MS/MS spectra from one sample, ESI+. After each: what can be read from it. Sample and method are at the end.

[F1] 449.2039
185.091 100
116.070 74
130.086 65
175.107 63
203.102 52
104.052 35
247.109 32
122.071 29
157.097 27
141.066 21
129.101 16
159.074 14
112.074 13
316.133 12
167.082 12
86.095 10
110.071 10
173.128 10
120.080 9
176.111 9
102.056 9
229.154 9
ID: Tentatively CSCCC(NC(=O)C(NC(=O)C(N)C(C)O)C(C)O)C(=O)N1CCCC1C(=O)O or a related isomer (C18H32N4O7S, [M+H]+). Class: Carboxylic acids and derivatives. RT = 2.1 min.
Possible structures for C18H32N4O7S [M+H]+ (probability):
  CSCCC(NC(=O)C(NC(=O)C(N)C(C)O)C(C)O)C(=O)N1CCCC1C(=O)O: 0.57
  something else: 0.43

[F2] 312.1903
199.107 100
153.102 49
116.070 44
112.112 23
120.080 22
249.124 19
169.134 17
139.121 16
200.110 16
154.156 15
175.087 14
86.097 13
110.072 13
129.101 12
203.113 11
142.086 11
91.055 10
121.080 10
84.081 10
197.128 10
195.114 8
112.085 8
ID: Tentatively Val-pro-pro, CC(C)C(N)C(=O)N1CCCC1C(=O)N1CCCC1C(=O)O or a related isomer (C15H25N3O4, [M+H]+). This scan alone may not settle the call. RT = 2.1 min.
Possible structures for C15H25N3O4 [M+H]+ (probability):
  Val-pro-pro, CC(C)C(N)C(=O)N1CCCC1C(=O)N1CCCC1C(=O)O: 0.30
  something else: 0.70

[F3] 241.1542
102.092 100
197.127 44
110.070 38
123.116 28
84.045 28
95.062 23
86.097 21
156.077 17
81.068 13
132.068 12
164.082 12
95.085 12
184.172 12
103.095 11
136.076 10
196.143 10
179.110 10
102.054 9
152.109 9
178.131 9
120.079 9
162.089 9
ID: Ion formula probably C12H21N2O3+. The call may need more than this one scan. RT = 2.1 min

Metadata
Source given for the study: environmental samples
Instrument: maXis
Preparation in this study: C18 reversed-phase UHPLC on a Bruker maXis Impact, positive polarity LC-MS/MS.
Setting: cave
Material: bacterial isolate
Data set: Cave Bacteria Metabolic Profiling
MassIVE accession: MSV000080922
